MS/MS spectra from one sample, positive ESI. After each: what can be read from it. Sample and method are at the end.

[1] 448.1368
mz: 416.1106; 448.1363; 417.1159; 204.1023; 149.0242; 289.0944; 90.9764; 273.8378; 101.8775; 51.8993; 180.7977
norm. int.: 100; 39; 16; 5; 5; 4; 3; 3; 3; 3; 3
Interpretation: Likely formula C20H27NO8 ([M+K]+, ion C20H27KNO8+). Another ion of the same compound would help confirm this. Observed at 3.8 min.
Peaks:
149.0242 C8H5O3+
204.1023 C12H14NO2+
416.1106 C19H23KNO7+ (loss of CH4O)
448.1363 C20H27KNO8+ (precursor)

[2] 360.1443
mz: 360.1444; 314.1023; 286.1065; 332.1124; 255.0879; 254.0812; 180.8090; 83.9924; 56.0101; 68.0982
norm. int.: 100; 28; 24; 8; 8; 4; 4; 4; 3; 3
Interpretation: Ion formula probably C19H22NO6+. Observed at 3.9 min.
Peaks:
254.0812 C15H12NO3+ (loss of C4H10O3)
255.0879 C12H15O6+ (loss of C7H7N)
286.1065 C16H16NO4+ (loss of C3H6O2)
314.1023 C17H16NO5+ (loss of C2H6O)
332.1124 C17H18NO6+ (loss of C2H4)
360.1444 C19H22NO6+ (precursor)
Ranked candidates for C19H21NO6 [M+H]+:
CCOC(=O)C1=C2c3cc(OC)c(OC)cc3CC(C)(C)N2C(=O)C1=O: 0.42
none of these: 0.58

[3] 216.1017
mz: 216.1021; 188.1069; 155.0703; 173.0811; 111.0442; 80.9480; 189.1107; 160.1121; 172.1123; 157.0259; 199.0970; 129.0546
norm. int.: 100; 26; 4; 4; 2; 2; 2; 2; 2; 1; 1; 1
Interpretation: Ion formula probably C13H14NO2+. Observed at 3.9 min.
Peaks:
111.0442 C6H7O2+ (loss of C7H7N)
160.1121 C11H14N+ (loss of C2O2)
172.1123 C12H14N+ (loss of CO2)
188.1069 C12H14NO+ (loss of CO)
216.1021 C13H14NO2+ (precursor)

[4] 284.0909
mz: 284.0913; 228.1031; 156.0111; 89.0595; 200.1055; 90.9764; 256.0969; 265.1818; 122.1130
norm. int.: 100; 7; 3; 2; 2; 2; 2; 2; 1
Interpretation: Ion formula probably C16H14NO4+. Another ion of the same compound would help confirm this. Observed at 3.9 min.

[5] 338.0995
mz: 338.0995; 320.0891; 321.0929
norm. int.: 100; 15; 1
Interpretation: Likely formula C17H17NO5 ([M+Na]+, ion C17H17NNaO5+). Another ion of the same compound would help confirm this. Observed at 3.9 min.
Peaks:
320.0891 C17H15NNaO4+ (loss of H2O)
338.0995 C17H17NNaO5+ (precursor)

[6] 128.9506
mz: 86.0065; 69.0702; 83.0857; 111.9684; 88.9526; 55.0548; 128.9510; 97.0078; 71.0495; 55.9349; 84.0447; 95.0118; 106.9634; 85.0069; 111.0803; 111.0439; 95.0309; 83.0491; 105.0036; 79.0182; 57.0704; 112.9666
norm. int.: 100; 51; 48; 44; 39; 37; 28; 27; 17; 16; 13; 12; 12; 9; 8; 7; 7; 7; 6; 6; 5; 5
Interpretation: Ion formula probably C2H3Cl2O2+. The call may need more than this one scan. Some main peaks are unassigned, so the spectrum may be mixed. Observed at 3.9 min.

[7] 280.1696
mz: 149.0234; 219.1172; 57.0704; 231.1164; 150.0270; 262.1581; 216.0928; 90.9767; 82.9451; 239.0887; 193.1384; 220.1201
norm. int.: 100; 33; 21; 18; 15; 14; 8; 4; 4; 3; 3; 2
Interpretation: Losses from the precursor: H2O to 262.1581. Fragments with one fitting formula: 57.0704 C4H9+. Formula: undetermined. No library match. Observed at 3.9 min.

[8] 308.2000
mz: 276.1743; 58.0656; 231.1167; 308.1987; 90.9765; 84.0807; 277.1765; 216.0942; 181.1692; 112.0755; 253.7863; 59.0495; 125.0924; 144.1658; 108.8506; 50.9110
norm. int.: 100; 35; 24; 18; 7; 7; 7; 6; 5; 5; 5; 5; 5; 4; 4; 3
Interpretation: Ion formula probably C21H26NO+. Observed at 4.0 min.
Peaks:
58.0656 C3H8N+
59.0495 C3H7O+
84.0807 C5H10N+
112.0755 C6H10NO+ (loss of C15H16)
231.1167 C18H15+ (loss of C3H11NO)
276.1743 C20H22N+ (loss of CH4O)
308.1987 C21H26NO+ (precursor)
Ranked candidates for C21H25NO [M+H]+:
COC1(CCCN(C)C)c2ccccc2C=Cc2ccccc21 (in silico): 0.14
none of these: 0.86

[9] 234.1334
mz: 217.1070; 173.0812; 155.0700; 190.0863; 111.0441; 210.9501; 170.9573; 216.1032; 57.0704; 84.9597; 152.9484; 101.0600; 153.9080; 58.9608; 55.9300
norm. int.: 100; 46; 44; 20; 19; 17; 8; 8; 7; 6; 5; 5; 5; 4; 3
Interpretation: Likely Lactone G (AA-DEG), O=C1CCCCC(=O)OCCOCCO1 or a close isomer (C10H16O5, [M+NH4]+). Observed at 4.1 min.
Peaks:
57.0704 C4H9+ (loss of C6H11NO5)
101.0600 C5H9O2+ (loss of C5H11NO3)
111.0441 C6H7O2+ (loss of C4H13NO3)
155.0700 C8H11O3+ (loss of C2H9NO2)
173.0812 C8H13O4+ (loss of C2H7NO)
217.1070 C10H17O5+ (loss of NH3)
Ranked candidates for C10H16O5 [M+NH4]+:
Lactone G (AA-DEG), O=C1CCCCC(=O)OCCOCCO1: 0.41
none of these: 0.59

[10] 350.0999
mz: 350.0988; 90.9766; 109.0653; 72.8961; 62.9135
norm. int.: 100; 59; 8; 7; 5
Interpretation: Composition C18H17NNaO5+; not identified further. Another ion of the same compound would help confirm this. Observed at 4.1 min.

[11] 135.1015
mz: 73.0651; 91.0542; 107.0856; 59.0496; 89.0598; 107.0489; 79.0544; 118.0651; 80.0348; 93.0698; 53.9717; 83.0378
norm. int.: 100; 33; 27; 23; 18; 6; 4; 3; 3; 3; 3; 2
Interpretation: Likely formula C6H14O3 ([M+H]+, ion C6H15O3+). Class: Organooxygen compounds. A better scan would help confirm this. Observed at 4.1 min.
Peaks:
59.0496 C3H7O+ (loss of C3H8O2)
73.0651 C4H9O+ (loss of C2H6O2)
89.0598 C4H9O2+ (loss of C2H6O)
Ranked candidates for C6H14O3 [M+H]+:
2-(2-Ethoxyethoxy)ethanol, CCOCCOCCO: 0.31
Diglyme, COCCOCCOC: 0.06
none of these: 0.63

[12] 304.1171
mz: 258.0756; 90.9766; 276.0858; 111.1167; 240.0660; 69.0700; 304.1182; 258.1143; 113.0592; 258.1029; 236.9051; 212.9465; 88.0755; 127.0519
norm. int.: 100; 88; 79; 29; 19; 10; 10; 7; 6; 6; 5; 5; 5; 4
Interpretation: Likely formula C16H17NO5 ([M+H]+, ion C16H18NO5+). Observed at 4.2 min.
Peaks:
69.0700 C5H9+
88.0755 C4H10NO+
113.0592 C6H9O2+ (loss of C10H9NO3)
240.0660 C14H10NO3+ (loss of C2H8O2)
258.0756 C14H12NO4+ (loss of C2H6O)
258.1143 C15H16NO3+ (loss of CH2O2)
276.0858 C14H14NO5+ (loss of C2H4)
304.1182 C16H18NO5+ (precursor)
Ranked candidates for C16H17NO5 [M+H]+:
diethyl 6-methoxyquinoline-2,3-dicarboxylate, CCOC(=O)c1cc2cc(OC)ccc2nc1C(=O)OCC: 0.04
CCOC(=O)c1cc(C(=O)OCC)c2cccc(C)n2c1=O: 0.03
CCOC(=O)c1c(OC)c(-c2ccc(O)cc2)cn(C)c1=O: 0.03
none of these: 0.90

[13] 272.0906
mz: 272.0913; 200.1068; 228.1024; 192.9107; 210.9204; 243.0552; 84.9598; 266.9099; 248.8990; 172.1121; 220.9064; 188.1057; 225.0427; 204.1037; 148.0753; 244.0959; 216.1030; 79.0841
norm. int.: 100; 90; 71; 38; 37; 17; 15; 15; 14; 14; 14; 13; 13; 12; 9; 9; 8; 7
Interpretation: Ion formula probably C15H14NO4+. Observed at 4.2 min.
Peaks:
148.0753 C9H10NO+ (loss of C6H4O3)
172.1121 C12H14N+ (loss of C3O4)
188.1057 C12H14NO+ (loss of C3O3)
200.1068 C13H14NO+ (loss of C2O3)
216.1030 C13H14NO2+ (loss of C2O2)
225.0427 C13H7NO3+•
228.1024 C14H14NO2+ (loss of CO2)
244.0959 C14H14NO3+ (loss of CO)
272.0913 C15H14NO4+ (precursor)

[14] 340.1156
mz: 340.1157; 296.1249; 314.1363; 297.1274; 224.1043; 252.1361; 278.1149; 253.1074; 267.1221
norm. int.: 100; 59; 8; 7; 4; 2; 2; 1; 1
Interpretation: Losses from the precursor: CO2 to 296.1249. Formula candidates: C12H23NO8P+ 0.15. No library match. Observed at 4.2 min.

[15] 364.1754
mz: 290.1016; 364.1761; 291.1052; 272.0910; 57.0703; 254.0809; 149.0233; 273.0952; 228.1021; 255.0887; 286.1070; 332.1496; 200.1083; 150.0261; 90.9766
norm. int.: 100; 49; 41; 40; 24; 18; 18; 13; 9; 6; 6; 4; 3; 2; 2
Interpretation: Ion formula probably C19H26NO6+. Observed at 4.2 min.
Peaks:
57.0703 C4H9+
149.0233 C8H5O3+
228.1021 C14H14NO2+ (loss of C5H12O4)
286.1070 C16H16NO4+ (loss of C3H10O2)
290.1016 C15H16NO5+ (loss of C4H10O)
364.1761 C19H26NO6+ (precursor)

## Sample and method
Acquired on: Q Exactive
Preparation in this study: Fecal samples (200 mg in 1 ml) extracted and analysed by C18 reversed-phase UHPLC on a Thermo Q Exactive in positive mode.
Material: standard mix
Run type: standard
Method: C18 RP UHPLC positive, Q Exactive
Dataset: Neurogerm Core buffer-stored samples.
